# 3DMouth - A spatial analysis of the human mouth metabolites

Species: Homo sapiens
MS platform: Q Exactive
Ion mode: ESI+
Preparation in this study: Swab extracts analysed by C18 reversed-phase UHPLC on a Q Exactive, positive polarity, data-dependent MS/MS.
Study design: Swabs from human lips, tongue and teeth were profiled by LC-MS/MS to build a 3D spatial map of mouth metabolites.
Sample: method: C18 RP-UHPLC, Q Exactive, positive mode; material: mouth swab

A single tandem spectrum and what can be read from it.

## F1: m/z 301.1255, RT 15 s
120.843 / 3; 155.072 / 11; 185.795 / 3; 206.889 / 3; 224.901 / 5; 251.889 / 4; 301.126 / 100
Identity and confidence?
Best ion formula, uncertain: C12H22NaO7+. This scan alone may not settle the call.
